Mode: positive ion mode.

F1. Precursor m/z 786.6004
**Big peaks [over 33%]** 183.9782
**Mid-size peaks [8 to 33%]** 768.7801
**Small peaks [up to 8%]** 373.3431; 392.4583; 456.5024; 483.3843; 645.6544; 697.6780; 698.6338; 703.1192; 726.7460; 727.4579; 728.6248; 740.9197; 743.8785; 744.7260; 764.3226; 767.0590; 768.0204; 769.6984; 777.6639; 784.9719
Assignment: Tentative composition C44H85NO8P+. Class: Glycerophospholipids. This scan alone may not settle the call. It comes off at 75.7 min.

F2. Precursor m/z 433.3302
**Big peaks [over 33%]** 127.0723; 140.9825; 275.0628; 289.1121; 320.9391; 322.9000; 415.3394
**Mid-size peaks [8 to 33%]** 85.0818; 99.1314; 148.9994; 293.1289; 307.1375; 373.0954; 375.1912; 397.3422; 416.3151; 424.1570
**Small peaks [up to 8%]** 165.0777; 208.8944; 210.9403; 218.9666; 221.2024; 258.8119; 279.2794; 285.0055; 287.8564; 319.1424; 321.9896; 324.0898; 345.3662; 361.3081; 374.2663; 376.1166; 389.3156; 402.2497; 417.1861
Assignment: Tentative composition C27H45O4+. Much of the strong signal is not assigned to this ion. It comes off at 75.8 min.

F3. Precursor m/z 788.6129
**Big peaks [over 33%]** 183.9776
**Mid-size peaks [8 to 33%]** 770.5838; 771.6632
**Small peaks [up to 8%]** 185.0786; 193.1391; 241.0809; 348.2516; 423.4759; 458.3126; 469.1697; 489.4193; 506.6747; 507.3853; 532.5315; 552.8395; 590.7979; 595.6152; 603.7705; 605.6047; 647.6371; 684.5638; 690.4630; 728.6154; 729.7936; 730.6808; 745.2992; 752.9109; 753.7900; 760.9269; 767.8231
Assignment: Tentative composition C44H87NO8P+. It comes off at 75.9 min.

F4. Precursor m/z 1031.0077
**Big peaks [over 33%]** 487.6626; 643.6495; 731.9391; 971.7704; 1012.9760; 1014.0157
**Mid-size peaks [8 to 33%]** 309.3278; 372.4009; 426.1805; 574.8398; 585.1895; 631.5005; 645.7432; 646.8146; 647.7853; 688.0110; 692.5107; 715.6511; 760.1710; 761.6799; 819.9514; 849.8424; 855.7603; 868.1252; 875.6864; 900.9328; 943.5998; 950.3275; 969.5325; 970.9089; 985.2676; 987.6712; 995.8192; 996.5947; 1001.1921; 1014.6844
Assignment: Tentative composition C67H132NO5+. This scan alone may not settle the call. It comes off at 75.8 min.

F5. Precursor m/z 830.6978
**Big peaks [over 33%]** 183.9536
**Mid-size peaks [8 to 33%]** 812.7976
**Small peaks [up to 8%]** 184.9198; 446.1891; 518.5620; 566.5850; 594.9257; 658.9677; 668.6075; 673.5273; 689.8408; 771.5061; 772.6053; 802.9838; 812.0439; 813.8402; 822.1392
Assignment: Tentative composition C48H97NO7P+. This scan alone may not settle the call. Much of the strong signal is not assigned to this ion. It comes off at 76.1 min.

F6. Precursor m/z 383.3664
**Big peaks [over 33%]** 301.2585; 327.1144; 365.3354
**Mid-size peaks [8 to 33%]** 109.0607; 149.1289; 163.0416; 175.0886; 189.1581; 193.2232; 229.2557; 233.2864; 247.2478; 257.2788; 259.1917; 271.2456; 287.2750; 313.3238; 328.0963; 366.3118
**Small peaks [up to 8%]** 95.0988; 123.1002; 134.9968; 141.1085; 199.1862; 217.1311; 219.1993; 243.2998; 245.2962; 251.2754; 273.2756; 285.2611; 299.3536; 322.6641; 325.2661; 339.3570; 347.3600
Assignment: Composition C28H47+; not identified further. This scan alone may not settle the call. It comes off at 76.2 min.

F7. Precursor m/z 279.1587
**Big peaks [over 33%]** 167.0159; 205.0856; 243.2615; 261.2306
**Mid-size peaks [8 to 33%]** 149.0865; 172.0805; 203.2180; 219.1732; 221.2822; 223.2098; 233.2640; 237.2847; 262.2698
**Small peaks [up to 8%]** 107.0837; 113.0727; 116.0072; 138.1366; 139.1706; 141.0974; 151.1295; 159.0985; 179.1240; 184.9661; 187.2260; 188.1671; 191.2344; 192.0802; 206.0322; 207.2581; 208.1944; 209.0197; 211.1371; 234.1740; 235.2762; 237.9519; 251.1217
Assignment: Tentative composition C16H23O4+. Much of the strong signal is not assigned to this ion. It comes off at 75.7 min.

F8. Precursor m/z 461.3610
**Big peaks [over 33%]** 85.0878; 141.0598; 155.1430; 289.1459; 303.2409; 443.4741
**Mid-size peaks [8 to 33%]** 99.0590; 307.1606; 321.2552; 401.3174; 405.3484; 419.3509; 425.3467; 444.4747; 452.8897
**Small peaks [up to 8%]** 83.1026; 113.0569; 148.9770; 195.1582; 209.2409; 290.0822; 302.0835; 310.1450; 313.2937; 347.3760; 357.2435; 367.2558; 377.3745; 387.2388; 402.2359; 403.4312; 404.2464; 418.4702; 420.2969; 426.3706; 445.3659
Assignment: Tentative composition C29H49O4+. This scan alone may not settle the call. Much of the strong signal is not assigned to this ion. It comes off at 76.3 min.

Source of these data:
Source: Homo sapiens
Mass spectrometer: LTQ Orbitrap Velos
Preparation in this study: MPLEx chloroform/methanol extraction; lipid (organic) phase dried and analysed by LC-MS/MS in positive mode on an LTQ Orbitrap Velos.
This injection: method: lipidomics, positive mode; time: 3 hours; treatment: MERS-CoV delta4b mutant infection; material: Calu-3 2B4 cells
Project: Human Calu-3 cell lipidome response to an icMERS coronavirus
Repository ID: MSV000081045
